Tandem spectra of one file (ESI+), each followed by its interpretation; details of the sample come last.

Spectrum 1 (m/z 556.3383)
70.066 999 C4H8N+
72.081 373 C4H10N+
84.081 102 C5H10N+
86.097 680 C5H12N+
110.071 80 C5H8N3+
116.071 123 C5H10NO2+
120.081 252
136.076 308 C8H10NO+
215.139 452 C10H19N2O3+
229.155 355 C11H21N2O3+
Interpretation: Ion formula probably C26H46N5O8+. (p = 0.74). It comes off at 2.4 min.

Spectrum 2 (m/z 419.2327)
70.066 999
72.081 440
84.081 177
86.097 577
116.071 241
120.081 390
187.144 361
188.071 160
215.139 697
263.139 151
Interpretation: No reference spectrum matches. Ranked ion formulas (unconfirmed): C26H31N2O3+ 0.41. By mass alone: 116.071 C5H10NO2+, 86.097 C5H12N+, 84.081 C5H10N+, 72.081 C4H10N+, 70.066 C4H8N+. Often a marker: 86.097 (leucine or isoleucine immonium), 84.081 (lysine or pipecolate immonium), 70.066 (proline immonium); isomers are possible. It comes off at 2.4 min.

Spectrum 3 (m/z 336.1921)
70.065 68 C4H8N+
72.081 43 C4H10N+
75.056 145 C2H7N2O+
86.097 316 C5H12N+
120.081 342
143.118 999 C7H15N2O+
144.122 76
166.086 266 C9H12NO2+
171.113 164 C8H15N2O2+
Interpretation: [M+H]+ of C17H25N3O4; a weak lead is Gly-Leu-Phe, CC(C)CC(NC(=O)CN)C(=O)NC(Cc1ccccc1)C(=O)O or something close to it. (p = 0.52). It comes off at 2.4 min.
Structure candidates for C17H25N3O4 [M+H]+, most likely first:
Gly-Ile-Phe, CCC(C)C(NC(=O)CN)C(=O)NC(Cc1ccccc1)C(=O)O: 0.22
Gly-Leu-Phe, CC(C)CC(NC(=O)CN)C(=O)NC(Cc1ccccc1)C(=O)O: 0.19
not listed: 0.59

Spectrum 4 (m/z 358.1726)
70.066 640 C4H8N+
72.081 275 C4H10N+
84.081 170 C5H10N+
86.097 548 C5H12N+
116.071 97 C5H10NO2+
188.068 359 C9H11NNaO2+
200.092 102 C9H14NO4+
211.106 469 C8H16N2NaO3+
245.090 137 C11H14N2NaO3+
358.175 999 C17H25N3NaO4+ (precursor)
Interpretation: Ion formula probably C17H25N3NaO4+. (p = 0.64). It comes off at 2.4 min.

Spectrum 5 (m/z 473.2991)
70.066 429 C4H8N+
72.081 379 C4H10N+
86.097 999 C5H12N+
132.102 98 C6H14NO2+
185.165 97 C10H21N2O+
197.129 86 C10H17N2O2+
215.139 121 C10H19N2O3+
231.171 112 C11H23N2O3+
243.134 233 C11H19N2O4+
247.111 247 C18H15O+
Interpretation: C22H41N4O7+; most likely C22H40N4O7 as [M+H]+. No structure assigned. (p = 0.72). It comes off at 2.5 min.

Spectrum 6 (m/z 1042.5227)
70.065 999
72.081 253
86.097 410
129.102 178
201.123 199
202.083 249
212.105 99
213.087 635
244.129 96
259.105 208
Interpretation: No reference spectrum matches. No formula scored well. By mass alone: 86.097 C5H12N+, 72.081 C4H10N+, 70.065 C4H8N+. Often a marker: 86.097 (leucine or isoleucine immonium), 70.065 (proline immonium); isomers are possible. It comes off at 2.5 min.

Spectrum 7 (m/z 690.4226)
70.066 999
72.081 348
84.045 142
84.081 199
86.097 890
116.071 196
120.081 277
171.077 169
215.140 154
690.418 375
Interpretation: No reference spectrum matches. No formula scored well. By mass alone: 116.071 C5H10NO2+, 86.097 C5H12N+, 84.081 C5H10N+, 84.045 C4H6NO+, 72.081 C4H10N+, 70.066 C4H8N+. Often a marker: 86.097 (leucine or isoleucine immonium), 84.081 (lysine or pipecolate immonium), 70.066 (proline immonium); isomers are possible. It comes off at 2.5 min.

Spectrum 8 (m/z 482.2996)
70.065 999 C4H8N+
72.081 103 C4H10N+
86.097 535 C5H12N+
116.071 226 C5H10NO2+
120.081 249
143.118 148 C7H15N2O+
169.134 652 C9H17N2O+
197.129 428 C10H17N2O2+
268.165 216 C13H22N3O3+
312.191 119 C15H26N3O4+
Interpretation: C23H40N5O6+; most likely C23H39N5O6 as [M+H]+. No structure assigned. (p = 0.85). It comes off at 2.5 min.
Structure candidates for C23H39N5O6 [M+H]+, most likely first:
CC(NC(=O)C(NC(=O)C1CCCN1C(=O)C1CCCN1C(=O)C(N)C(C)C)C(C)C)C(=O)O (in silico): 0.17
not listed: 0.83

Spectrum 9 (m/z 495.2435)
70.066 374 C4H8N+
72.081 160 C4H10N+
84.081 122 C5H10N+
86.097 999 C5H12N+
116.071 96 C5H10NO2+
120.081 497
136.076 92 C8H10NO+
166.086 107 C9H12NO2+
173.129 245 C8H17N2O2+
277.119 111 C14H17N2O4+
Interpretation: Ion formula probably C23H35N4O8+. (p = 0.56). It comes off at 2.5 min.

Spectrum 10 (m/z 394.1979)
70.066 116 C4H8N+
86.097 443 C5H12N+
120.081 486
141.102 85 C7H13N2O+
156.102 95 C8H14NO2+
166.086 154 C9H12NO2+
200.139 118 C9H18N3O2+
201.123 999 C9H17N2O3+
202.127 106
229.118 129 C10H17N2O4+
Interpretation: [M+H]+ of C19H27N3O6; a weak lead is Asp-Ile-Phe, CCC(C)C(NC(=O)C(N)CC(=O)O)C(=O)NC(Cc1ccccc1)C(=O)O or something close to it. Likely class: Polypeptides. (p = 0.50). It comes off at 2.5 min.
Structure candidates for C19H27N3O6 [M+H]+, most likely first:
Asp-Ile-Phe, CCC(C)C(NC(=O)C(N)CC(=O)O)C(=O)NC(Cc1ccccc1)C(=O)O: 0.50
Asp-Leu-Phe, CC(C)CC(NC(=O)C(N)CC(=O)O)C(=O)NC(Cc1ccccc1)C(=O)O: 0.07
not listed: 0.43

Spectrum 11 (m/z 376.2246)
70.065 999 C4H8N+
86.097 599 C5H12N+
104.053 254
169.134 106 C9H17N2O+
172.116 312
183.149 162 C10H19N2O+
211.144 108 C11H19N2O2+
217.137 763
245.132 186 C19H17+
263.139 648 C14H19N2O3+
Interpretation: C20H30N3O4+; most likely C20H29N3O4 as [M+H]+. No structure assigned. (p = 0.76). It comes off at 2.5 min.

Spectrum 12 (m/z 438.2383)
70.066 611 C4H8N+
72.081 386 C4H10N+
86.097 999 C5H12N+
147.044 786 C9H7O2+
183.149 313 C10H19N2O+
204.102 944 C12H14NO2+
211.144 346 C11H19N2O2+
292.202 644 C16H26N3O2+
324.189 274
438.234 362
Interpretation: [M+H]+ of C25H31N3O4; best candidate, uncertain: Dicoumaroyl Spermidine, O=C(C=Cc1ccc(O)cc1)NCCCCNCCCNC(=O)C=Cc1ccc(O)cc1. (p = 0.64). It comes off at 2.5 min.
Structure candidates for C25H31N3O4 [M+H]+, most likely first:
Dicoumaroyl Spermidine, O=C(C=Cc1ccc(O)cc1)NCCCCNCCCNC(=O)C=Cc1ccc(O)cc1: 0.64
O=C1CC(c2ccc(O)cc2)NCCCN(C(=O)C=Cc2ccc(O)cc2)CCCCN1: 0.05
NCCCNCCCCN(C(=O)C=Cc1ccc(O)cc1)C(=O)C=Cc1ccc(O)cc1: 0.03
not listed: 0.28

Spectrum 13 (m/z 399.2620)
70.065 877 C4H8N+
71.069 32
86.097 230 C5H12N+
116.071 56 C5H10NO2+
143.118 188 C7H15N2O+
171.113 45 C8H15N2O2+
183.149 42 C10H19N2O+
229.155 999 C11H21N2O3+
230.158 125
Interpretation: [M+H]+ of C19H34N4O5; a weak lead is CCC(C)C(NC(=O)C1CCCN1C(=O)C(NC(=O)C(C)N)C(C)C)C(=O)O or something close to it. (p = 0.52). It comes off at 2.5 min.
Structure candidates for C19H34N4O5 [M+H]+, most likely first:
CCC(C)C(NC(=O)C1CCCN1C(=O)C(NC(=O)C(C)N)C(C)C)C(=O)O: 0.36
CC(C)CC(NC(=O)C1CCCN1C(=O)C(NC(=O)C(C)N)C(C)C)C(=O)O (in silico): 0.03
not listed: 0.61

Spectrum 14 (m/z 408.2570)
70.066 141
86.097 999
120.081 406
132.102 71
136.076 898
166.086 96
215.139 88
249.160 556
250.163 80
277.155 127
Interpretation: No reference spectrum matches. No formula scored well. By mass alone: 86.097 C5H12N+, 70.066 C4H8N+. Often a marker: 86.097 (leucine or isoleucine immonium); isomers are possible. It comes off at 2.5 min.

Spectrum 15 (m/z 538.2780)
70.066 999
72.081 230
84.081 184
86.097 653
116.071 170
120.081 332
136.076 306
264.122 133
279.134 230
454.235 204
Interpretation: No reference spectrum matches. No formula scored well. By mass alone: 116.071 C5H10NO2+, 86.097 C5H12N+, 84.081 C5H10N+, 72.081 C4H10N+, 70.066 C4H8N+. Often a marker: 86.097 (leucine or isoleucine immonium), 84.081 (lysine or pipecolate immonium), 70.066 (proline immonium); isomers are possible. It comes off at 2.5 min.

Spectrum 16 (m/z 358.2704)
86.097 999 C5H12N+
87.100 49
199.181 479 C11H23N2O+
200.184 56
227.176 168 C12H23N2O2+
245.186 51 C12H25N2O3+
Interpretation: C18H36N3O4+; most likely C18H35N3O4 as [M+H]+. No structure assigned. (p = 0.99). It comes off at 2.5 min.
Structure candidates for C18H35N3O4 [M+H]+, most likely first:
Leu-leu-leu, CC(C)CC(N)C(=O)NC(CC(C)C)C(=O)NC(CC(C)C)C(=O)O: 0.15
Ile-Ile-Ile, CCC(C)C(N)C(=O)NC(C(=O)NC(C(=O)O)C(C)CC)C(C)CC: 0.04
not listed: 0.81

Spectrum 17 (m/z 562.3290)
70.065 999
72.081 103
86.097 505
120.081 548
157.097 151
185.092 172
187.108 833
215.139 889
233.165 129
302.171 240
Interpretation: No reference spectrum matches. No formula scored well. By mass alone: 86.097 C5H12N+, 72.081 C4H10N+, 70.065 C4H8N+. Often a marker: 86.097 (leucine or isoleucine immonium), 70.065 (proline immonium); isomers are possible. It comes off at 2.5 min.

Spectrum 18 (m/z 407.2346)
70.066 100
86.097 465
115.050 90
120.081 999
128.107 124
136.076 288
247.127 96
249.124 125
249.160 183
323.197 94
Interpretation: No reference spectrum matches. No formula scored well. By mass alone: 115.050 C4H7N2O2+, 86.097 C5H12N+, 70.066 C4H8N+. Often a marker: 86.097 (leucine or isoleucine immonium); isomers are possible. It comes off at 2.5 min.

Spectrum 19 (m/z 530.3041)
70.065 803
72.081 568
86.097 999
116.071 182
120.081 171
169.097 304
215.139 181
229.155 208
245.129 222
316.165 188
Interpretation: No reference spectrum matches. Ranked ion formulas (unconfirmed): C29H44N3O4S+ 0.10. By mass alone: 116.071 C5H10NO2+, 86.097 C5H12N+, 72.081 C4H10N+, 70.065 C4H8N+. Often a marker: 86.097 (leucine or isoleucine immonium), 70.065 (proline immonium); isomers are possible. It comes off at 2.5 min.

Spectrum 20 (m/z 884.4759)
70.066 999 C4H8N+
72.081 134 C4H10N+
86.097 688 C5H12N+
199.108 390 C9H15N2O3+
227.103 449
228.134 812 C10H18N3O3+
229.119 175
299.171 606
356.146 171
473.223 396
Interpretation: C39H66N9O14+; most likely C39H65N9O14 as [M+H]+. No structure assigned. (p = 0.74). It comes off at 2.5 min.

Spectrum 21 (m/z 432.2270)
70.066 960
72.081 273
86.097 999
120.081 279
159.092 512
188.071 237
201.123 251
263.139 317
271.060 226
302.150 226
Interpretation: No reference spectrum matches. No formula scored well. By mass alone: 159.092 C10H11N2+, 86.097 C5H12N+, 72.081 C4H10N+, 70.066 C4H8N+. Often a marker: 159.092 (tryptophan immonium), 86.097 (leucine or isoleucine immonium), 70.066 (proline immonium); isomers are possible. It comes off at 2.5 min.

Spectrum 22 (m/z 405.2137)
60.045 121 C2H6NO+
86.097 147 C5H12N+
115.050 682 C4H7N2O2+
132.081 663 C9H10N+
159.092 235 C10H11N2+
187.087 841 C11H11N2O+
246.124 999 C13H16N3O2+
247.127 150
274.118 727 C14H16N3O3+
275.122 122
Interpretation: [M+H]+ of C20H28N4O5; a weak lead is CCC(C)C(NC(=O)C(Cc1c[nH]c2ccccc12)NC(=O)C(N)CO)C(=O)O or something close to it. (p = 0.52). It comes off at 2.6 min.
Structure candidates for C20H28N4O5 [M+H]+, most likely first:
CCC(C)C(NC(=O)C(Cc1c[nH]c2ccccc12)NC(=O)C(N)CO)C(=O)O: 0.14
CC(C)CC(NC(=O)C(Cc1c[nH]c2ccccc12)NC(=O)C(N)CO)C(=O)O: 0.10
not listed: 0.76

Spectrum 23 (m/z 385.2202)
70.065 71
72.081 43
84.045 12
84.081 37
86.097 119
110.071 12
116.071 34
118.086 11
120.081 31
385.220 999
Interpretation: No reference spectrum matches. No formula scored well. By mass alone: 118.086 C5H12NO2+, 116.071 C5H10NO2+, 86.097 C5H12N+, 84.081 C5H10N+, 84.045 C4H6NO+, 72.081 C4H10N+, 70.065 C4H8N+. Often a marker: 86.097 (leucine or isoleucine immonium), 84.081 (lysine or pipecolate immonium), 70.065 (proline immonium); isomers are possible. It comes off at 2.6 min.

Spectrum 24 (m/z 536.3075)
70.066 443 C4H8N+
72.081 160 C4H10N+
86.097 770 C5H12N+
120.081 305
136.076 541 C8H10NO+
215.140 165 C10H19N2O3+
308.158 251 C10H22N5O6+
379.196 426
423.222 417 C20H31N4O6+
536.306 999 C26H42N5O7+ (precursor)
Interpretation: Ion formula probably C26H42N5O7+. A better scan would help confirm this. (p = 0.70). It comes off at 2.6 min.

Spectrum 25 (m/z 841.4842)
70.065 999 C4H8N+
72.081 121 C4H10N+
86.097 109 C5H12N+
155.082 328 C7H11N2O2+
226.155 182 C11H20N3O2+
252.134 276 C12H18N3O3+
279.134 311 C14H19N2O4+
323.208 485
351.203 404
629.330 147
Interpretation: C42H65N8O10+; most likely C42H64N8O10 as [M+H]+. No structure assigned. (p = 0.80). It comes off at 2.6 min.

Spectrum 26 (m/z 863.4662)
70.065 999 C4H8N+
72.081 275 C4H10N+
84.081 204 C5H10N+
86.097 593 C5H12N+
110.072 157 C5H8N3+
116.071 246 C5H10NO2+
136.076 208 C8H10NO+
201.124 171 C9H17N2O3+
215.140 167
557.347 290
Interpretation: C42H64N8NaO10+; most likely C42H64N8O10 as [M+Na]+. No structure assigned. Another ion of the same compound would help confirm this. (p = 0.74). It comes off at 2.6 min.

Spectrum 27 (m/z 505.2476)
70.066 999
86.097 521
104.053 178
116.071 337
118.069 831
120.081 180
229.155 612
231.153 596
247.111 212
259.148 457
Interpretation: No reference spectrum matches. No formula scored well. By mass alone: 116.071 C5H10NO2+, 86.097 C5H12N+, 70.066 C4H8N+. Often a marker: 86.097 (leucine or isoleucine immonium), 70.066 (proline immonium); isomers are possible. It comes off at 2.6 min.

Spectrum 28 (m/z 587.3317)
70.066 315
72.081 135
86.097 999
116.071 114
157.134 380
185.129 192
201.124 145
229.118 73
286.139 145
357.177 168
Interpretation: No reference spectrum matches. No formula scored well. By mass alone: 116.071 C5H10NO2+, 86.097 C5H12N+, 72.081 C4H10N+, 70.066 C4H8N+. Often a marker: 86.097 (leucine or isoleucine immonium), 70.066 (proline immonium); isomers are possible. It comes off at 2.6 min.

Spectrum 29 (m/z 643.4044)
70.065 659 C4H8N+
72.081 262 C4H10N+
86.097 290 C5H12N+
187.144 732 C9H19N2O2+
201.123 187 C9H17N2O3+
215.139 476 C10H19N2O3+
229.155 999 C11H21N2O3+
314.207 134 C15H28N3O4+
330.202 181 C15H28N3O5+
415.256 121 C19H35N4O6+
Interpretation: C30H55N6O9+; most likely C30H54N6O9 as [M+H]+. No structure assigned. (p = 0.80). It comes off at 2.6 min.

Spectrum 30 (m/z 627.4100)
70.066 792 C4H8N+
72.081 106 C4H10N+
86.097 929 C5H12N+
173.092 108 C7H13N2O3+
199.181 454 C11H23N2O+
227.176 372 C12H23N2O2+
229.155 999 C11H21N2O3+
230.159 120
298.212 142 C15H28N3O3+
399.261 134 C19H35N4O5+
Interpretation: Ion formula probably C30H55N6O8+. (p = 0.56). It comes off at 2.6 min.

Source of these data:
Organism or sample type: Mus musculus
Instrument: Q Exactive
This injection: material: feces; strain: C57BL/6N; method: C18 UHPLC, Q Exactive, positive mode
Data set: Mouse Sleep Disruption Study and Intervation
